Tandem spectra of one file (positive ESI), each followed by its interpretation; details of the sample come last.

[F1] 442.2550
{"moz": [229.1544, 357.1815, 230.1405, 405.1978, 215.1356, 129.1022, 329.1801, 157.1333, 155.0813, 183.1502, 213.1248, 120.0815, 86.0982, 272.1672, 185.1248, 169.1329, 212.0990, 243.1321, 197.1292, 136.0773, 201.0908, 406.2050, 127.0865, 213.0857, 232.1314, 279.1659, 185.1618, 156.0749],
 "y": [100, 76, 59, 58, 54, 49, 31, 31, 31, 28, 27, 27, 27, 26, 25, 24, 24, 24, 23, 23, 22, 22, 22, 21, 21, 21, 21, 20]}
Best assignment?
By mass alone: 120.0815 C8H10N+. Commonly read as 120.0815 (phenylalanine immonium), though other structures fit. No formula scored well. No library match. Retention time: 3.2 min.

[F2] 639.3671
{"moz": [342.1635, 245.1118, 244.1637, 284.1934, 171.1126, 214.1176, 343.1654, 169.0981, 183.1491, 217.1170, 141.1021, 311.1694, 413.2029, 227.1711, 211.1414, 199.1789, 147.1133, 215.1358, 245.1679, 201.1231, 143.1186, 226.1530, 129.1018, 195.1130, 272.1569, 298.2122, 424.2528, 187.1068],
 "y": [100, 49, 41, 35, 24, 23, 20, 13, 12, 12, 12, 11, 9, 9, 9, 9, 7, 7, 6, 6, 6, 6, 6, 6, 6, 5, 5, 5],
 "annotation": ["C10H24N5O8+", "C8H15N5O4+•", "", "C9H26N5O5+", "C8H15N2O2+", "C7H14N6O2+•", "", "C8H13N2O2+", "C10H19N2O+", "", "C7H13N2O+", "", "C18H29N4O7+", "", "C6H19N4O4+", "", "C6H15N2O2+", "", "", "C9H17N2O3+", "C7H15N2O+", "", "C6H13N2O+", "C10H15N2O2+", "C7H22N5O6+", "C15H28N3O3+", "", ""]}
What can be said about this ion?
Ion C30H51N6O9+, likely [M+H]+ of C30H50N6O9; structure open. Likely class: Polypeptides. This scan alone may not settle the call. Retention time: 3.2 min.

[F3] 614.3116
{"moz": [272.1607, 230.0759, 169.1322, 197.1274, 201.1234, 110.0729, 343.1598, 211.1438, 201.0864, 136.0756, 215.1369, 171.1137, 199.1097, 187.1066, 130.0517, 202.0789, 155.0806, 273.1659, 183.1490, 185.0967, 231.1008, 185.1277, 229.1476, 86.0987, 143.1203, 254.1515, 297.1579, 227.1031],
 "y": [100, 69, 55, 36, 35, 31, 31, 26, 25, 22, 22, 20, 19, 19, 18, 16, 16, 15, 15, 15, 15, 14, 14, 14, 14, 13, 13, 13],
 "annotation": ["C12H22N3O4+", "", "", "C8H15N5O+•", "C9H17N2O3+", "", "C13H27O10+", "C11H19N2O2+", "C6H11N5O3+•", "C8H10NO+", "", "C8H15N2O2+", "", "", "", "", "C5H9N5O+•", "", "C10H19N2O+", "C13H13O+", "C12H13N3O2+•", "", "C15H19NO+•", "", "", "C12H20N3O3+", "", "C10H15N2O4+"]}
Annotation?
Ion C26H44N7O10+, likely [M+H]+ of C26H43N7O10; structure open. This scan alone may not settle the call. Retention time: 3.2 min.

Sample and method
Organism: Mus musculus
MS platform: maXis 4G
Run details: extract: methanol-water (7:3); treatment: vehicle; material: duodenum
Project: Bile acids gavage experiment
